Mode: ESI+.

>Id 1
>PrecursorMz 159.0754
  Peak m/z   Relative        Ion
    83.048         51 C5H7O+ (CH4N2O2 lost)
    84.079          9
    99.041         10
   101.059        100 C5H9O2+ (CH2N2O lost)
   114.065         57
   114.091          7
C6H11N2O3+; most likely C6H10N2O3 as [M+H]+. No structure assigned. Estimated probability 0.73. Retention 0.2 min.

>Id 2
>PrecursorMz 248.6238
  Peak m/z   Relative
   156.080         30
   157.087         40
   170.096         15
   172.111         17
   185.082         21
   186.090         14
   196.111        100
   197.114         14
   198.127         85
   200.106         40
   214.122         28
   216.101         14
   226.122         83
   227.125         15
Unknown. Retention 4.1 min.

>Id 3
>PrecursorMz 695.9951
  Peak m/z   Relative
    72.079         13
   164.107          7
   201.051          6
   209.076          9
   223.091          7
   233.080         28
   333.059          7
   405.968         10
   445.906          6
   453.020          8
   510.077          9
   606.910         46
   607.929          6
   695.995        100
Fragments with one fitting formula: 164.107 C10H14NO+, 72.079 C4H10N+. Retention 4.4 min.

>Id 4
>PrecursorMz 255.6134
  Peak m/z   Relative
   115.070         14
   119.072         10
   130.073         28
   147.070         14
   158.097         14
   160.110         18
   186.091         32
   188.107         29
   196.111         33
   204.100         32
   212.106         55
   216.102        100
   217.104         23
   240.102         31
No confident match or formula. Retention 4.5 min.

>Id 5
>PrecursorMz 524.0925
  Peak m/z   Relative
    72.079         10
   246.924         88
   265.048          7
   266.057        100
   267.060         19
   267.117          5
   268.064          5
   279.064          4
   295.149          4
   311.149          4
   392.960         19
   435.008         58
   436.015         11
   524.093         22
Fragments with one fitting formula: 72.079 C4H10N+. Retention 4.6 min.

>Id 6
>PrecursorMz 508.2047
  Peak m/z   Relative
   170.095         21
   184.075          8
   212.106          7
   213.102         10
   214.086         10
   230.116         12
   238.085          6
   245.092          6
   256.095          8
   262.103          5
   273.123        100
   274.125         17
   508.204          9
Tentatively CC(Cc1cc(C(N)=O)c2c(ccn2CCC(=O)O)c1)NCCOc1ccccc1OCC(F)(F)F (C25H28F3N3O5, [M+H]+). Estimated probability 0.54. Retention 4.7 min.
Structure candidates for C25H28F3N3O5 [M+H]+, most likely first: CC(Cc1cc(C(N)=O)c2c(ccn2CCC(=O)O)c1)NCCOc1ccccc1OCC(F)(F)F: 0.54; none of these: 0.46

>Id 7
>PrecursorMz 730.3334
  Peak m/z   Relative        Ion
    95.048         26   C6H7O+
   123.041         16
   123.078         23
   151.075         30 C9H11O2+
   163.111         32 C11H15O+
   179.105         38 C11H15O2+
   191.106         20 C12H15O2+
   362.113         50
   363.116         18
   694.312         43
   695.315         27 C40H45N3O8+•
   712.323        100
   713.325         32
   714.330         15
C40H48N3O10+; most likely C40H47N3O10 as [M+H]+. No structure assigned. Likely class: Macrolactams. Estimated probability 0.95. Retention 5.3 min.
Structure candidates for C40H47N3O10 [M+H]+, most likely first: CC1=CC=CC(C)C(O)C(C)C(O)C(C)C(O)C(C)C(O)C=COC2(C)Oc3c(C)c(O)c4c(O)c(c5c(nc6cc(C)ccn65)c4c3C2=O)NC1=O (in silico): 0.13; COC1C=COC2(C)Oc3cc(O)c4c(O)c(c5c(nc6cc(C)ccn65)c4c3C2=O)NC(=O)C(C)=CC=CC(C)C(O)C(C)C(O)C(C)C(O)C1C: 0.11; COC1C=COC2(C)Oc3c(C)c(O)c4c(O)c(c5c(nc6ccccn65)c4c3C2=O)NC(=O)C(C)=CC=CC(C)C(O)C(C)C(O)C(C)C(O)C1C: 0.07; none of these: 0.69

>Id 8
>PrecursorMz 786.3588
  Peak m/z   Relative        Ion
   109.100         12   C8H13+
   123.079         29
   151.074         64 C9H11O2+
   191.107         22
   203.143         20
   213.127         14 C15H17O+
   231.137         43 C15H19O2+
   362.112         20 C20H16N3O4+
   736.320         30 C42H46N3O9+ (CH6O2 lost)
   737.327         15 C42H47N3O9+•
   754.333        100
   755.340         43 C42H49N3O10+•
   756.338         14
   786.370         14
C43H52N3O11+; most likely C43H51N3O11 as [M+H]+. No structure assigned. Estimated probability 0.98. Retention 5.9 min.
Structure candidates for C43H51N3O11 [M+H]+, most likely first: Rifaximin, COC1C=COC2(C)Oc3c(C)c(O)c4c(O)c(c5c(nc6cc(C)ccn65)c4c3C2=O)NC(=O)C(C)=CC=CC(C)C(O)C(C)C(O)C(C)C(OC(C)=O)C1C: 0.30; COC1C=COC2(C)Oc3c(C)c(O)c4c(c3C2=O)C(=N)C(Nc2ccccc2)=C(NC(=O)C(C)=CC=CC(C)C(O)C(C)C(O)C(C)C(OC(C)=O)C1C)C4=O: 0.12; CCc1ccn2c(c1)nc1c3c4c5cc(O)c3c(O)c(c12)NC(=O)C(C)=CC=CC(C)C(O)C(C)C(O)C(C)C(OC(C)=O)C(C)C(OC)C=COC(C)(O5)C4=O: 0.06; COC1C=COC2(C)Oc3c(C)c(O)c4c(O)c(c5c(nc6cc(C)ccn65)c4c3C2=O)NC(=O)C(C)=CC=CC(C)C(O)C(C)C(O)CC(C)(OC(C)=O)C1C: 0.03; none of these: 0.49

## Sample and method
Species named by the depositors: Homo sapiens
Acquired on: maXis
Study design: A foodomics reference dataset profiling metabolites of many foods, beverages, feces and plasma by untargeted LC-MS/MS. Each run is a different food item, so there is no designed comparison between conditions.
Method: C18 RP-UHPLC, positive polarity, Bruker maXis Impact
Extract: ethanol
Title: CIAO C18-LC-MS/MS Positive Polarity
Keywords: fecal, plasma, food
Repository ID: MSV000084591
